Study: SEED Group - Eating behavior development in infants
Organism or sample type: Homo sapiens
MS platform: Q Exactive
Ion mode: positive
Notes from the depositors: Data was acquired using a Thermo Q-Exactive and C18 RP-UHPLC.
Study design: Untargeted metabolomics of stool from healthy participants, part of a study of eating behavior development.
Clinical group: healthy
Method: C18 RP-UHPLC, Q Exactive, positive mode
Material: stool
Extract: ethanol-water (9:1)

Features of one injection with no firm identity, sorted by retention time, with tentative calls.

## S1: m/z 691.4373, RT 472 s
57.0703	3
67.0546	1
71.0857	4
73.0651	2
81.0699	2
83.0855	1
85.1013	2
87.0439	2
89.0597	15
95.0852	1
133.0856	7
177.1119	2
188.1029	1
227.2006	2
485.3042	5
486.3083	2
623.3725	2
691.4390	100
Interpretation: Precursor loses C5H8 to 623.3725. Fragments with one fitting formula: 95.0852 C7H11+, 89.0597 C4H9O2+, 87.0439 C4H7O2+, 85.1013 C6H13+, 83.0855 C6H11+, 81.0699 C6H9+, 73.0651 C4H9O+, 71.0857 C5H11+, 67.0546 C5H7+, 57.0703 C4H9+. No confident formula. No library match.

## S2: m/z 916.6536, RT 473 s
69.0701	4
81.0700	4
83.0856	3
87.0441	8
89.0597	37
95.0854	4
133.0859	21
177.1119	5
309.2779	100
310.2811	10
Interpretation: [M+NH4]+ of C46H90O16; probably CCCCCCCCC=CCCCCCCCC(=O)OCCOCCOCCOCCOCCOCCOCCOCCOCCOCCOCCOCCOCCOCCO or a near isomer.
Possible structures for C46H90O16 [M+NH4]+ (probability): CCCCCCCCC=CCCCCCCCC(=O)OCCOCCOCCOCCOCCOCCOCCOCCOCCOCCOCCOCCOCCOCCO: 0.74; none of these: 0.26
Peaks: 81.0700: C6H9+; 87.0441: C4H7O2+; 89.0597: C4H9O2+; 177.1119: C8H17O4+; 309.2779: C20H37O2+

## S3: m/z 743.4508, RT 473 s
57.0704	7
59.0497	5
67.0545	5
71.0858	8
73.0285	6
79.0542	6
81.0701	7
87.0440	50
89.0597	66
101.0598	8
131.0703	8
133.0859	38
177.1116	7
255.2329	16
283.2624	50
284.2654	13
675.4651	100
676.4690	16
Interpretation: Fragments with one fitting formula: 89.0597 C4H9O2+, 87.0440 C4H7O2+, 81.0701 C6H9+, 79.0542 C6H7+, 73.0285 C3H5O2+, 71.0858 C5H11+, 67.0545 C5H7+, 59.0497 C3H7O+, 57.0704 C4H9+. No confident formula. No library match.

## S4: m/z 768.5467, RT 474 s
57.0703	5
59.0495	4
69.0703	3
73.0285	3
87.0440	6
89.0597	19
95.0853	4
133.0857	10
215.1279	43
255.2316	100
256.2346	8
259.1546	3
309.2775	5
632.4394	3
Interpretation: Ion C39H78NO13+, likely [M+NH4]+ of C39H74O13; structure open. This scan alone may not settle the call.
Peaks: 57.0703: C4H9+; 87.0440: C4H7O2+; 89.0597: C4H9O2+; 95.0853: C7H11+; 215.1279: C11H19O4+; 255.2316: C16H31O2+; 309.2775: C20H37O2+

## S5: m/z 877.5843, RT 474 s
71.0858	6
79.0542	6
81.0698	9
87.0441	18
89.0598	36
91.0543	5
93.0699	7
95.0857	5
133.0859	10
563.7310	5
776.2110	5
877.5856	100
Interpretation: Tentative composition C44H86NaO15+. Another ion of the same compound would help confirm this.
Peaks: 71.0858: C5H11+; 79.0542: C6H7+; 81.0698: C6H9+; 87.0441: C4H7O2+; 89.0598: C4H9O2+; 91.0543: C7H7+; 93.0699: C7H9+; 95.0857: C7H11+; 877.5856: C44H86NaO15+ (precursor)

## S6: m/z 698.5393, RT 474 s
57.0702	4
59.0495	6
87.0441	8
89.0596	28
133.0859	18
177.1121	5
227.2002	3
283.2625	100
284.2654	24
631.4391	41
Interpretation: Fragments with one fitting formula: 89.0596 C4H9O2+, 87.0441 C4H7O2+, 59.0495 C3H7O+. No confident formula. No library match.

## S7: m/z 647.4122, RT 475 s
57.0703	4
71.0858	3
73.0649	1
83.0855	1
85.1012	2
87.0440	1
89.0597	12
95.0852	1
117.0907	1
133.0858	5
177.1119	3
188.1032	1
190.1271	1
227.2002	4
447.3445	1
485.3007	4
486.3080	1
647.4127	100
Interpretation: Fragments with one fitting formula: 95.0852 C7H11+, 89.0597 C4H9O2+, 87.0440 C4H7O2+, 85.1012 C6H13+, 83.0855 C6H11+, 71.0858 C5H11+, 57.0703 C4H9+. No confident formula. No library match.

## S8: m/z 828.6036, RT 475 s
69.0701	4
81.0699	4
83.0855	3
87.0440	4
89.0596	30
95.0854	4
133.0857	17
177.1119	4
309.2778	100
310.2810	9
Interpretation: [M+NH4]+ of C42H82O14; a weak lead is CCCCCCCCC=CCCCCCCCC(=O)OCCOCCOCCOCCOCCOCCOCCOCCOCCOCCOCCOCCO or something close to it.
Possible structures for C42H82O14 [M+NH4]+ (probability): CCCCCCCCC=CCCCCCCCC(=O)OCCOCCOCCOCCOCCOCCOCCOCCOCCOCCOCCOCCO: 0.69; none of these: 0.31
Peaks: 69.0701: C5H9+; 89.0596: C4H9O2+; 309.2778: C20H37O2+

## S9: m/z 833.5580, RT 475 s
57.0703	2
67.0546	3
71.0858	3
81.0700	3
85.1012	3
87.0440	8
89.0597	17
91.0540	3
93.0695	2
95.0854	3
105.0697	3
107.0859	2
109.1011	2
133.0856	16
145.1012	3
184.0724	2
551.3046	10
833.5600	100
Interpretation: Tentative composition C42H82NaO14+. Another ion of the same compound would help confirm this.
Peaks: 57.0703: C4H9+; 67.0546: C5H7+; 71.0858: C5H11+; 81.0700: C6H9+; 85.1012: C6H13+; 87.0440: C4H7O2+; 89.0597: C4H9O2+; 91.0540: C7H7+; 93.0695: C7H9+; 95.0854: C7H11+; 105.0697: C8H9+; 107.0859: C8H11+; 109.1011: C8H13+; 145.1012: C11H13+; 184.0724: C9H12O4+•; 833.5600: C42H82NaO14+ (precursor)

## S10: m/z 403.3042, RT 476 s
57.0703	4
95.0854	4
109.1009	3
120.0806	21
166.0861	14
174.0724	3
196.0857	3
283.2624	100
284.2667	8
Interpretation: Fragments with one fitting formula: 120.0806 C8H10N+. Ranked ion formulas (unconfirmed): C22H43O6+ 0.22. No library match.

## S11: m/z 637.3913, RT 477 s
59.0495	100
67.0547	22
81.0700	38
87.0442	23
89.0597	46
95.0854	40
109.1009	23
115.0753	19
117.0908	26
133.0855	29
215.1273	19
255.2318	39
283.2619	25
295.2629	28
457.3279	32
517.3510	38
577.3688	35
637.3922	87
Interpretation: Precursor loses C2H4O2 to 577.3688, C6H12O6 to 457.3279. Fragments with one fitting formula: 109.1009 C8H13+, 95.0854 C7H11+, 89.0597 C4H9O2+, 87.0442 C4H7O2+, 81.0700 C6H9+, 67.0547 C5H7+, 59.0495 C3H7O+. No confident formula. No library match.

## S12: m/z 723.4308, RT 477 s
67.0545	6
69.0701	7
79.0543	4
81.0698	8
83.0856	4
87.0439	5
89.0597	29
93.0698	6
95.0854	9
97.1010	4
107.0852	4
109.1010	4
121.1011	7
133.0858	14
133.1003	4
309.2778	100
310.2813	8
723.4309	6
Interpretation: Tentative composition C39H63O12+. This scan alone may not settle the call.
Peaks: 67.0545: C5H7+; 69.0701: C5H9+; 81.0698: C6H9+; 83.0856: C6H11+; 87.0439: C4H7O2+; 89.0597: C4H9O2+; 93.0698: C7H9+; 95.0854: C7H11+; 107.0852: C8H11+; 121.1011: C9H13+; 309.2778: C20H37O2+; 723.4309: C39H63O12+ (precursor)

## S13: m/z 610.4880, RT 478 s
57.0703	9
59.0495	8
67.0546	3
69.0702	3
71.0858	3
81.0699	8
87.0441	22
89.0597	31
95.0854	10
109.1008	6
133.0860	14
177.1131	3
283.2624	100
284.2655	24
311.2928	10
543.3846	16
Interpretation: Ion C32H68NO9+, likely [M+NH4]+ of C32H64O9; structure open.
Possible structures for C32H64O9 [M+NH4]+ (probability): CCCCCCCCCCCCCCCC(=O)OCCOCCOCCOCCOCCOCCOCCOCC: 0.49; CCCCCCCCCCCCCCCCCC(=O)OCCOCCOCCOCCOCCOCCOCCO: 0.08; none of these: 0.43
Peaks: 57.0703: C4H9+; 59.0495: C3H7O+; 81.0699: C6H9+; 87.0441: C4H7O2+; 95.0854: C7H11+; 109.1008: C8H13+; 283.2624: C18H35O2+; 311.2928: C20H39O2+

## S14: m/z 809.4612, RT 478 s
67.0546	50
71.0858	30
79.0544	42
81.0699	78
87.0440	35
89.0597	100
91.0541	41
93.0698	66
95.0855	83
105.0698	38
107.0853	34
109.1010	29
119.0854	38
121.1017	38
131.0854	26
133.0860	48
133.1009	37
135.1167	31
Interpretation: Fragments with one fitting formula: 135.1167 C10H15+, 131.0854 C10H11+, 121.1017 C9H13+, 119.0854 C9H11+, 109.1010 C8H13+, 107.0853 C8H11+, 105.0698 C8H9+, 95.0855 C7H11+, 93.0698 C7H9+, 91.0541 C7H7+, 89.0597 C4H9O2+, 87.0440 C4H7O2+, 81.0699 C6H9+, 79.0544 C6H7+, 71.0858 C5H11+, 67.0546 C5H7+. No confident formula. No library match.

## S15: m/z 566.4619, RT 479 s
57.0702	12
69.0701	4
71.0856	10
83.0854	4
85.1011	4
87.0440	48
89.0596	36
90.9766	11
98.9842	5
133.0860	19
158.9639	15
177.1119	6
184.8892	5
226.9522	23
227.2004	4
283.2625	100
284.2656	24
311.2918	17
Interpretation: [M+NH4]+ of C30H60O8; a weak lead is CCCCCCCCCCCCCCCC(=O)OCCOCCOCCOCCOCCOCCOCC or something close to it.
Possible structures for C30H60O8 [M+NH4]+ (probability): CCCCCCCCCCCCCCCC(=O)OCCOCCOCCOCCOCCOCCOCC: 0.59; none of these: 0.41
Peaks: 57.0702: C4H9+; 71.0856: C5H11+; 83.0854: C6H11+; 87.0440: C4H7O2+; 227.2004: C14H27O2+; 283.2625: C18H35O2+
